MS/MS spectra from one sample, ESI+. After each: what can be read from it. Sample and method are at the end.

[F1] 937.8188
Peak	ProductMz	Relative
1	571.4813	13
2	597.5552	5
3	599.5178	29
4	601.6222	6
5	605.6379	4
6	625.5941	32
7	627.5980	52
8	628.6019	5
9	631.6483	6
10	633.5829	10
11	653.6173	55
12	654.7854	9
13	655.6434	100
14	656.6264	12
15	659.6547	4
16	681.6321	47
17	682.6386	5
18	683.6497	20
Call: Tentative composition C59H110NaO6+. A better scan would help confirm this. RT 29.6 min.

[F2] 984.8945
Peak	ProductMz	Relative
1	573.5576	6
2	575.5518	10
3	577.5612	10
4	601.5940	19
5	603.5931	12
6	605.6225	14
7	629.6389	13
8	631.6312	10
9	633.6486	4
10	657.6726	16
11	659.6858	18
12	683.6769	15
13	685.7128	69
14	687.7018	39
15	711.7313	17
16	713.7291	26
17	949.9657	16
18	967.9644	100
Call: Tentative composition C63H118NO6+. RT 29.6 min.

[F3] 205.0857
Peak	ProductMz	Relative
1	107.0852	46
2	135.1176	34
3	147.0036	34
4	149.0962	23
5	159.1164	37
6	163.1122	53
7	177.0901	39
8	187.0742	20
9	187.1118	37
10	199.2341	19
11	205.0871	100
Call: Tentative composition C12H13O3+. RT 29.6 min.

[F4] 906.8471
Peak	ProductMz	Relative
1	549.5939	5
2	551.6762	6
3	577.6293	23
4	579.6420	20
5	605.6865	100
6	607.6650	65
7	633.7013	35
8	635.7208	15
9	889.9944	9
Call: Tentative composition C57H112NO6+. RT 29.7 min.

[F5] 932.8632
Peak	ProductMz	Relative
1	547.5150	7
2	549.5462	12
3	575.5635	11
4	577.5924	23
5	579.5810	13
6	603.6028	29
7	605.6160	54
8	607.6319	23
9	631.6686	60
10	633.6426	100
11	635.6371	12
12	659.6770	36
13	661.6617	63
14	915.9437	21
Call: Tentative composition C59H114NO6+. RT 29.7 min.

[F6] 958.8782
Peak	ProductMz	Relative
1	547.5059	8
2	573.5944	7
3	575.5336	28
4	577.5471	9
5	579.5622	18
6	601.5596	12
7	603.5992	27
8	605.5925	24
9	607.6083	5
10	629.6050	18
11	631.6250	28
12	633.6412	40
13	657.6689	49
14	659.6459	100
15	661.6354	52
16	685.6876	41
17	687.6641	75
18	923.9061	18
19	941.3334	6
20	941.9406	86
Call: Tentative composition C61H116NO6+. RT 29.7 min.

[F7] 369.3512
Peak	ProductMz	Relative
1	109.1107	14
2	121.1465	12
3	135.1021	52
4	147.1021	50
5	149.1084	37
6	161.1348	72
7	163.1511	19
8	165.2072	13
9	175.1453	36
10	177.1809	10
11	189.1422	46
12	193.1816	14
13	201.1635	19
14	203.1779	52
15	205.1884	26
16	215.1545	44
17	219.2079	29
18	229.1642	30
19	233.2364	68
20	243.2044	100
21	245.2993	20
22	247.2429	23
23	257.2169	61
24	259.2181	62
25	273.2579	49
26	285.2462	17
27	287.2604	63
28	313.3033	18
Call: Tentative composition C27H45+. A better scan would help confirm this. Much of the strong signal is not assigned to this ion. RT 29.7 min.

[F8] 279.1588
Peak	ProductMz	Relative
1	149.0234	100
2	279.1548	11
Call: Ion C16H23O4+, likely [M+H]+ of C16H22O4; structure open. Class: Benzene and substituted derivatives. RT 29.7 min.
Assigned peaks: 149.0234 C8H5O3+
Ranked candidates for C16H22O4 [M+H]+: Dibutyl phthalate, CCCCOC(=O)c1ccccc1C(=O)OCCCC (0.29); Diisobutyl phthalate, CC(C)COC(=O)c1ccccc1C(=O)OCC(C)C (0.08); Octyl hydrogen phthalate, CCCCCCCCOC(=O)c1ccccc1C(=O)O (0.07); not listed (0.56)

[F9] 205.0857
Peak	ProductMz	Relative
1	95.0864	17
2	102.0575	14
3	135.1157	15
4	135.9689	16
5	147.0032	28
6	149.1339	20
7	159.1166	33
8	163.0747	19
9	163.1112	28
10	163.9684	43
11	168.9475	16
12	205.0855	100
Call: Tentative composition C12H13O3+. A better scan would help confirm this. RT 29.8 min.

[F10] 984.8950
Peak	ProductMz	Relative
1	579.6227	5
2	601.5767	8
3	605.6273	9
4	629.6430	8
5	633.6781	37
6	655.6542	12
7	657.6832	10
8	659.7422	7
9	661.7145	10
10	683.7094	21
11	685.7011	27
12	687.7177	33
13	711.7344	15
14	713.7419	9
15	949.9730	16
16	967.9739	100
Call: Tentative composition C63H118NO6+. A better scan would help confirm this. RT 29.8 min.

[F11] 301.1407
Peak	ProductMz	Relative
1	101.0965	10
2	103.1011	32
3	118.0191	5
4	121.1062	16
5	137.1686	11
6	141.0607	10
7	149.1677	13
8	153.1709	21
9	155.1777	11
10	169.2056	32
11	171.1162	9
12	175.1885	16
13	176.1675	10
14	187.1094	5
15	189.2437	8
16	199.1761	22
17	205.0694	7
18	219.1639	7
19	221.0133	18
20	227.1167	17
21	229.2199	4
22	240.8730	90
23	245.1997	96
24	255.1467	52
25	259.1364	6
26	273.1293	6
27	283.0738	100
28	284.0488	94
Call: Tentative composition C16H22NaO4+. A better scan would help confirm this. RT 29.9 min.

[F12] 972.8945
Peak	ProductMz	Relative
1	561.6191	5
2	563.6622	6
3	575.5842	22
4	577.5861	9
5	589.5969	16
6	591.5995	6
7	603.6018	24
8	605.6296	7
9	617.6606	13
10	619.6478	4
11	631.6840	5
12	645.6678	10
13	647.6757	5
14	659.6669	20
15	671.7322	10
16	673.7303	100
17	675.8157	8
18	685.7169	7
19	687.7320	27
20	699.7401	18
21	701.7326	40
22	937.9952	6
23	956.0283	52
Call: Tentative composition C62H118NO6+. RT 29.9 min.

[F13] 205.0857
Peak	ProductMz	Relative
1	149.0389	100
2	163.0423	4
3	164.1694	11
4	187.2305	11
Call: Tentative composition C12H13O3+. RT 30.0 min.

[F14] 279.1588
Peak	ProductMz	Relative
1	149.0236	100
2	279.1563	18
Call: Ion C16H23O4+, likely [M+H]+ of C16H22O4; structure open. RT 30.1 min.
Assigned peaks: 279.1563 precursor; 149.0236 C8H5O3+
Ranked candidates for C16H22O4 [M+H]+: Dibutyl phthalate, CCCCOC(=O)c1ccccc1C(=O)OCCCC (0.27); Diisobutyl phthalate, CC(C)COC(=O)c1ccccc1C(=O)OCC(C)C (0.07); Octyl hydrogen phthalate, CCCCCCCCOC(=O)c1ccccc1C(=O)O (0.07); not listed (0.59)

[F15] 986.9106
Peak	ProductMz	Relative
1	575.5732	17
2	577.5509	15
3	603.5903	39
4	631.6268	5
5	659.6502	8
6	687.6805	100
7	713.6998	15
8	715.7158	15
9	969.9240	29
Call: Composition C63H120NO6+; not identified further. A better scan would help confirm this. RT 30.1 min.

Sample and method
Organism: Homo sapiens
Mass spectrometer: LTQ Orbitrap Velos
Method: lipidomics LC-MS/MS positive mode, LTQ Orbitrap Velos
Treatment: Ebola virus infection
Material: hepatocarcinoma cell line cells
Time: 48 h
Extract: chloroform/methanol lipid phase (MPLEx)
Data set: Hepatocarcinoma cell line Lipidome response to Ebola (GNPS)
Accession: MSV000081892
